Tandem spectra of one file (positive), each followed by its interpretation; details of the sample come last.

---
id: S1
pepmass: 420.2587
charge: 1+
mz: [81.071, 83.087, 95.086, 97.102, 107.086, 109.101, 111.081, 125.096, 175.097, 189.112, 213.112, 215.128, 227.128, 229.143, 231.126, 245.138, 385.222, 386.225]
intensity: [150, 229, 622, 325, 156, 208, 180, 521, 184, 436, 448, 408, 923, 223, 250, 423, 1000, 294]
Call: Best ion formula, uncertain: C20H38NO8+. (p = 0.75). Retention 247 s.
Peaks: m/z 385.222 C20H33O7+; m/z 245.138 C12H21O5+; m/z 231.126 C14H17NO2+•; m/z 229.143 C12H21O4+; m/z 227.128 C12H19O4+; m/z 215.128 C11H19O4+; m/z 213.112 C11H17O4+; m/z 189.112 C9H17O4+; m/z 175.097 C8H15O4+; m/z 125.096 C8H13O+; m/z 111.081 C7H11O+; m/z 109.101 C8H13+; m/z 107.086 C8H11+; m/z 97.102 C7H13+; m/z 95.086 C7H11+

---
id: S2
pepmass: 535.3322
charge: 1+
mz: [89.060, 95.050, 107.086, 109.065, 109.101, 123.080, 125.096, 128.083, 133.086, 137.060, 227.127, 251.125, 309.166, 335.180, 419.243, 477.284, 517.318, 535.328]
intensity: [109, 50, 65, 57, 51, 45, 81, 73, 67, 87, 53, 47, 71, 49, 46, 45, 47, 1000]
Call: By mass alone: 133.086 C6H13O3+, 125.096 C8H13O+, 123.080 C8H11O+, 109.101 C8H13+, 109.065 C7H9O+, 107.086 C8H11+, 95.050 C6H7O+, 89.060 C4H9O2+. No confident formula. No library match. Retention 239 s.

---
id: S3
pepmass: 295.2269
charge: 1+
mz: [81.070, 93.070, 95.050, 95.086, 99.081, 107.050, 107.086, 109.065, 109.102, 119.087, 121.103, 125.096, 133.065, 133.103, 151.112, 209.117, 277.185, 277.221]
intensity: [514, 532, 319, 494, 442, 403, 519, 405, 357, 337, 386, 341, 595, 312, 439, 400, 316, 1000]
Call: By mass alone: 151.112 C10H15O+, 125.096 C8H13O+, 109.102 C8H13+, 109.065 C7H9O+, 107.086 C8H11+, 107.050 C7H7O+, 99.081 C6H11O+, 95.086 C7H11+, 95.050 C6H7O+, 93.070 C7H9+, 81.070 C6H9+. No confident formula. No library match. Retention 247 s.

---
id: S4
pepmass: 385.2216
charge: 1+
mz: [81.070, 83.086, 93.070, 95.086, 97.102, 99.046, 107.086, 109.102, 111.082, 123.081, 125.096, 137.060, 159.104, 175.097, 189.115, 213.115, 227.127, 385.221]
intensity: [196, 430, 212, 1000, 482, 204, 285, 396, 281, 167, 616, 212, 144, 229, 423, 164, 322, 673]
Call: Best ion formula, uncertain: C20H33O7+. Another ion of the same compound would help confirm this. (p = 0.87). Retention 248 s.
Peaks: m/z 385.221 C20H33O7+ precursor; m/z 227.127 C12H19O4+; m/z 175.097 C8H15O4+; m/z 137.060 C8H9O2+; m/z 125.096 C8H13O+; m/z 123.081 C8H11O+; m/z 109.102 C8H13+; m/z 107.086 C8H11+; m/z 97.102 C7H13+; m/z 95.086 C7H11+; m/z 93.070 C7H9+; m/z 83.086 C6H11+; m/z 81.070 C6H9+

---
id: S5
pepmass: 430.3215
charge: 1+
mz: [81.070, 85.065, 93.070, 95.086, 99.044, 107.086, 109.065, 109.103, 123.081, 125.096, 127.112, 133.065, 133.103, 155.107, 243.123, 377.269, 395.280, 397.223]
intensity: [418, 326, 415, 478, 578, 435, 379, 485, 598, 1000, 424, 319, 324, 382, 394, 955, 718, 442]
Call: By mass alone: 155.107 C9H15O2+, 127.112 C8H15O+, 125.096 C8H13O+, 123.081 C8H11O+, 109.065 C7H9O+, 107.086 C8H11+, 99.044 C5H7O2+, 95.086 C7H11+, 93.070 C7H9+, 85.065 C5H9O+, 81.070 C6H9+. No confident formula. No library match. Retention 248 s.

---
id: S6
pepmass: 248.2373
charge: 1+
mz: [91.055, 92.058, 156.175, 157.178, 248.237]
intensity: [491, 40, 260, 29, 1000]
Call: Tentatively Benzyl-dimethyl-octylammonium, CCCCCCCC[N+](C)(C)Cc1ccccc1 (C17H30N, [M]+). (p = 0.64). Retention 249 s.
Peaks: m/z 248.237 C17H30N+ precursor; m/z 156.175 C10H22N+; m/z 91.055 C7H7+
Possible structures for C17H30N [M]+ (probability): Benzyl-dimethyl-octylammonium, CCCCCCCC[N+](C)(C)Cc1ccccc1: 0.64; not listed: 0.36

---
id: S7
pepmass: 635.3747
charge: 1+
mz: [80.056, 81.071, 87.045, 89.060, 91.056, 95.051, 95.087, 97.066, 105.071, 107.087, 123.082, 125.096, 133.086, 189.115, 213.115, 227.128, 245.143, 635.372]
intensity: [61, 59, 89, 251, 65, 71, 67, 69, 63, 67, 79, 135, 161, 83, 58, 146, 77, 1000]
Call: Best ion formula, uncertain: C35H51N6O3S+. This spectrum alone may not be enough to confirm it. (p = 0.57). Retention 242 s.
Peaks: m/z 635.372 C35H51N6O3S+ precursor; m/z 245.143 C10H21N4OS+; m/z 213.115 C14H15NO+•; m/z 189.115 C12H15NO+•; m/z 125.096 C8H13O+; m/z 87.045 C4H7O2+
Possible structures for C35H50N6O3S [M+H]+ (probability): CC(C)c1nc(CN(C)C(=O)NC(CCN2CCOCC2)C(=O)NC(CCC(N)Cc2ccccc2)Cc2ccccc2)cs1: 0.40; not listed: 0.60

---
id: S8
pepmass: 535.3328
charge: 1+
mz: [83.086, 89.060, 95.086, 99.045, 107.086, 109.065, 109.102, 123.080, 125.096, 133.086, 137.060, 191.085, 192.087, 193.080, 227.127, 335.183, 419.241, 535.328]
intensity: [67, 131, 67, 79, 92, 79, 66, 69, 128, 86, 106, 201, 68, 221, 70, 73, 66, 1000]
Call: By mass alone: 133.086 C6H13O3+, 125.096 C8H13O+, 123.080 C8H11O+, 109.102 C8H13+, 109.065 C7H9O+, 107.086 C8H11+, 99.045 C5H7O2+, 95.086 C7H11+, 89.060 C4H9O2+, 83.086 C6H11+. No confident formula. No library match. Retention 247 s.

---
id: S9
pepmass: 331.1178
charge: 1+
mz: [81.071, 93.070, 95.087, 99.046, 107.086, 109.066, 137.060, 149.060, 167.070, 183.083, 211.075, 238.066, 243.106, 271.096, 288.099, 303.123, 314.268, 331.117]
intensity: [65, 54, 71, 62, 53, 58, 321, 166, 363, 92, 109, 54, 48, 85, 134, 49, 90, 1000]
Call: Ion C18H19O6+, likely [M+H]+ of C18H18O6; structure open. (p = 0.79). Retention 239 s.
Peaks: m/z 331.117 C18H19O6+ precursor; m/z 303.123 C17H19O5+; m/z 288.099 C16H16O5+•; m/z 271.096 C16H15O4+; m/z 211.075 C14H11O2+; m/z 167.070 C9H11O3+; m/z 149.060 C9H9O2+; m/z 137.060 C8H9O2+; m/z 107.086 C8H11+; m/z 93.070 C7H9+

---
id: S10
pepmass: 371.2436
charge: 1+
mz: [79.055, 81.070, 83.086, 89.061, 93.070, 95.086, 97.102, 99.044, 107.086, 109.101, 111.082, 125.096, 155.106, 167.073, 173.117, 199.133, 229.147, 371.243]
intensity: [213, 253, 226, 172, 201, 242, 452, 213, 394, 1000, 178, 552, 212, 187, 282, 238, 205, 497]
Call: Best ion formula, uncertain: C20H35O6+. Another ion of the same compound would help confirm this. (p = 0.74). Retention 243 s.
Peaks: m/z 371.243 C20H35O6+ precursor; m/z 199.133 C11H19O3+; m/z 173.117 C9H17O3+; m/z 155.106 C9H15O2+; m/z 125.096 C8H13O+; m/z 109.101 C8H13+; m/z 107.086 C8H11+; m/z 99.044 C5H7O2+; m/z 97.102 C7H13+; m/z 95.086 C7H11+; m/z 93.070 C7H9+; m/z 83.086 C6H11+; m/z 81.070 C6H9+; m/z 79.055 C6H7+

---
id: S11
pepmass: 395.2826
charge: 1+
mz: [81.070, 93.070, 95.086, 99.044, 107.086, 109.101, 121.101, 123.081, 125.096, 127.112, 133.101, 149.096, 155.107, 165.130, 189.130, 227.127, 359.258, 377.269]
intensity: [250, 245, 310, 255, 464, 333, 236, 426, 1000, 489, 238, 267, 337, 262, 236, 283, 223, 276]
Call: By mass alone: 149.096 C10H13O+, 133.101 C10H13+, 127.112 C8H15O+, 125.096 C8H13O+, 123.081 C8H11O+, 121.101 C9H13+, 109.101 C8H13+, 107.086 C8H11+, 99.044 C5H7O2+, 95.086 C7H11+, 93.070 C7H9+, 81.070 C6H9+. Candidate ion formulas, none certain: C20H43O5S+ (score 0.19, explains 78%). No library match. Retention 245 s.

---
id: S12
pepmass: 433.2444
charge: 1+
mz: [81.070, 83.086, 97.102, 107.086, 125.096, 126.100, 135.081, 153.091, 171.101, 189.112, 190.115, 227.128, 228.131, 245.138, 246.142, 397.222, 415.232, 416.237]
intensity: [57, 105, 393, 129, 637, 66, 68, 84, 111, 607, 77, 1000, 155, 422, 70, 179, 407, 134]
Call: Probably not a sample metabolite as such: magnesium adduct ion, MgC18H39N3O5S+. (p = 0.54). Retention 245 s.

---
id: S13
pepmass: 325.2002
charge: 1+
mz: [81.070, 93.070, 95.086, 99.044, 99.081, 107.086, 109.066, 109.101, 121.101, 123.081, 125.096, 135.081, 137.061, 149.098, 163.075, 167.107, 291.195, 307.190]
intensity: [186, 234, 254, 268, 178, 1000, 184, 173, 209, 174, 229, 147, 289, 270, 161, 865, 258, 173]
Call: A weak lead: FA 18:4;O3, C18H28O5, [M+H]+. (p = 0.51). Retention 248 s.
Peaks: m/z 307.190 C18H27O4+; m/z 167.107 C10H15O2+; m/z 163.075 C10H11O2+; m/z 135.081 C9H11O+; m/z 125.096 C8H13O+; m/z 123.081 C8H11O+; m/z 121.101 C9H13+; m/z 109.101 C8H13+; m/z 107.086 C8H11+; m/z 99.081 C6H11O+; m/z 99.044 C5H7O2+; m/z 95.086 C7H11+; m/z 93.070 C7H9+; m/z 81.070 C6H9+

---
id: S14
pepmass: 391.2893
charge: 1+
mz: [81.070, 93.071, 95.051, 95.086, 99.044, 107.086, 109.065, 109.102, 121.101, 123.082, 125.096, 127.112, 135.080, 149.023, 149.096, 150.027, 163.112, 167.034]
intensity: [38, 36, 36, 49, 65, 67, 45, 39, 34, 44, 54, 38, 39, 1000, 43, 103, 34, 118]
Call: By mass alone: 125.096 C8H13O+, 107.086 C8H11+, 99.044 C5H7O2+. No confident formula. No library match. Retention 248 s.

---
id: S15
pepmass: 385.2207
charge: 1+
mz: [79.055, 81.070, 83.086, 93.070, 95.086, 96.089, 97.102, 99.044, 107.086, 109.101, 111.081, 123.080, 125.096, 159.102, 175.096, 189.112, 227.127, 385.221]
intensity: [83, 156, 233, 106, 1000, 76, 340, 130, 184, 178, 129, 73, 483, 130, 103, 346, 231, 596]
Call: Best ion formula, uncertain: C20H33O7+. Another ion of the same compound would help confirm this. (p = 0.73). Retention 242 s.
Peaks: m/z 385.221 C20H33O7+ precursor; m/z 227.127 C12H19O4+; m/z 189.112 C9H17O4+; m/z 175.096 C8H15O4+; m/z 159.102 C8H15O3+; m/z 125.096 C8H13O+; m/z 123.080 C8H11O+; m/z 111.081 C7H11O+; m/z 109.101 C8H13+; m/z 107.086 C8H11+; m/z 99.044 C5H7O2+; m/z 97.102 C7H13+; m/z 95.086 C7H11+; m/z 93.070 C7H9+; m/z 83.086 C6H11+; m/z 81.070 C6H9+; m/z 79.055 C6H7+

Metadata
Sample origin: Homo sapiens
Mass spectrometer: Q Exactive
Preparation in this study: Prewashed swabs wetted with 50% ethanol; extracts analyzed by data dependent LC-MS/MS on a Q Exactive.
Material: skin and surface swab
Extract: 50% ethanol swab
Project: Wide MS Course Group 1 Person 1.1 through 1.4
